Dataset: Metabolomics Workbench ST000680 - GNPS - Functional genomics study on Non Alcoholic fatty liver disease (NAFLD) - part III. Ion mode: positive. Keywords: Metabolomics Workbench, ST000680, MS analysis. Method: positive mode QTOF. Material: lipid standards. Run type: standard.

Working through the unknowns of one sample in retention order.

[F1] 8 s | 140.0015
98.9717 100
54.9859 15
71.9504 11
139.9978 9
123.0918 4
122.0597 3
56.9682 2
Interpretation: Likely inorganic or metal-containing ion.

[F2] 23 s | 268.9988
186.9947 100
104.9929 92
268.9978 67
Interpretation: Reads as salt cluster ion (C6H9O6Na4+).

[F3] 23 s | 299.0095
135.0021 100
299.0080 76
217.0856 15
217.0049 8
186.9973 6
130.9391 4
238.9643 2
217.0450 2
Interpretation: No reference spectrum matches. Formula candidates: C7H12N2O7PS+ 0.22.

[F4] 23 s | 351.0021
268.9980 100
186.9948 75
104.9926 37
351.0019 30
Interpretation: Reads as salt cluster ion (C8H12O8Na5+).

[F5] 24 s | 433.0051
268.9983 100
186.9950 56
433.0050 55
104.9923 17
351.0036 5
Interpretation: Reads as salt cluster ion (C10H15O10Na6+).

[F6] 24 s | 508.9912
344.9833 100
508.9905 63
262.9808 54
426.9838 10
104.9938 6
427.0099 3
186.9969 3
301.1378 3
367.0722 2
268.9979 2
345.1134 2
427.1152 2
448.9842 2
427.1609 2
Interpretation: Likely inorganic or metal-containing ion.

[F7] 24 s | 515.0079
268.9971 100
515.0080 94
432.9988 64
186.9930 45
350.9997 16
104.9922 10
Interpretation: Reads as salt cluster ion (C12H18O12Na7+).

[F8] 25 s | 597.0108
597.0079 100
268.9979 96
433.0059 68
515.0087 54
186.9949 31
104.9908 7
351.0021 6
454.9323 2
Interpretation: Reads as salt cluster ion (C14H21O14Na8+).

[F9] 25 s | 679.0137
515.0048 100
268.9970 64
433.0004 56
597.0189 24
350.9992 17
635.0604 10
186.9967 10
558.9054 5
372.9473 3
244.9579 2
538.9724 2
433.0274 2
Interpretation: Reads as salt cluster ion (C16H24O16Na9+).

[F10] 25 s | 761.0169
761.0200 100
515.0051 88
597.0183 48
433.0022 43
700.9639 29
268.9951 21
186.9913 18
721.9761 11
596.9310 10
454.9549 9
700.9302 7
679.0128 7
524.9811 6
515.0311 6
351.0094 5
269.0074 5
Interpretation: Reads as salt cluster ion (C18H27O18Na10+).

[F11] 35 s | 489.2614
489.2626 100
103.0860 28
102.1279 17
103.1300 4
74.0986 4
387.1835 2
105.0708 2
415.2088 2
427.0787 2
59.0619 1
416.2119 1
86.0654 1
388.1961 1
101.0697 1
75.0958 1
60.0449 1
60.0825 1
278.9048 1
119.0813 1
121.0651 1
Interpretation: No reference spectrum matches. Formula: undetermined. Small ions: 105.0708 C8H9+, 103.0860 C4H11N2O+, 102.1279 C6H16N+, 59.0619 C2H7N2+.

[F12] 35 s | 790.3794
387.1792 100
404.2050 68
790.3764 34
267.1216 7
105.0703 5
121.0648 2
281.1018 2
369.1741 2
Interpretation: Ion C44H56NO12+, likely [2M+NH4]+ of C22H26O6; structure open. Another ion of the same compound would help confirm this.
Peak formulas, by exact mass: 105.0703 = C8H9+ | 267.1216 = C14H19O5+ | 387.1792 = C22H27O6+ | 404.2050 = C22H30NO6+ | 790.3764 = C44H56NO12+ (precursor)

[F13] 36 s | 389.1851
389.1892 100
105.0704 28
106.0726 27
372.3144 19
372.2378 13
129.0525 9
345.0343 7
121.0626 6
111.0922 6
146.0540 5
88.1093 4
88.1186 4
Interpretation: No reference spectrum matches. Formula: undetermined. Small ions: 111.0922 C6H11N2+, 105.0704 C8H9+.

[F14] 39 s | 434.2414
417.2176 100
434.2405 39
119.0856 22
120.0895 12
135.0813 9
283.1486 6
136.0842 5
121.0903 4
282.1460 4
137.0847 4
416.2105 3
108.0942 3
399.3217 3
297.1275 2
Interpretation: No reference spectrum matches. Formula candidates: C19H37N3O6P+ 0.53. Under C19H37N3O6P+: fragment formulas: 417.2176 C19H34N2O6P+, 135.0813 C9H11O+, 119.0856 C9H11+. Mass differences fit NH3 to 417.2176.

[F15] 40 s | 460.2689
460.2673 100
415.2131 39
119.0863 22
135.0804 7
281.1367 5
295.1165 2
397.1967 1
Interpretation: Tentative composition C26H38NO6+.
Peak formulas, by exact mass: 119.0863 = C9H11+ | 135.0804 = C9H11O+ | 281.1367 = C15H21O5+ | 295.1165 = C15H19O6+ | 415.2131 = C24H31O6+ (loss of C2H7N) | 460.2673 = C26H38NO6+ (precursor)

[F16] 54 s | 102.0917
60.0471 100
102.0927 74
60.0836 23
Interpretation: Tentative composition C5H12NO+.

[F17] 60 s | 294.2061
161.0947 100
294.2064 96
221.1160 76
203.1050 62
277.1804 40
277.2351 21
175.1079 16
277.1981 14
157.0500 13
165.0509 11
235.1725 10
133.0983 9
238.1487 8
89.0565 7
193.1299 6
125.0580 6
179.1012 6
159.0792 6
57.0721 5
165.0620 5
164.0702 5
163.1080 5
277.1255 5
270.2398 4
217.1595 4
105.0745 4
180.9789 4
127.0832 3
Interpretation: Composition C17H28NO3+; not identified further. A better scan would help confirm this.
Peak formulas, by exact mass: 159.0792 = C11H11O+ | 161.0947 = C11H13O+ | 164.0702 = C9H10NO2+ | 217.1595 = C15H21O+ (loss of C2H7NO2) | 221.1160 = C13H17O3+ (loss of C4H11N) | 277.1804 = C17H25O3+ (loss of NH3) | 294.2064 = C17H28NO3+ (precursor)

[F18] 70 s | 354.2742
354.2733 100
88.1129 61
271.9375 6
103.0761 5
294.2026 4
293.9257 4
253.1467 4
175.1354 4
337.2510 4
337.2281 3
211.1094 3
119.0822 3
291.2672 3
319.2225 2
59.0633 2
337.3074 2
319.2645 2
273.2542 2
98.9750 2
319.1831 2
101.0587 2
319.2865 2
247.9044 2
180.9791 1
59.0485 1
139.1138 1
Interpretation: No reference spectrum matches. Formula candidates: C19H36N3O3+ 0.76. The first would be C19H35N3O3 as [M+H]+. Under C19H36N3O3+: peaks explained: 337.2510 C19H33N2O3+, 211.1094 C10H15N2O3+, 119.0822 C4H11N2O2+, 103.0761 C5H11O2+, 88.1129 C5H14N+.

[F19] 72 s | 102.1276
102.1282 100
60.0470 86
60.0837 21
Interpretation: Tentative composition C6H16N+.
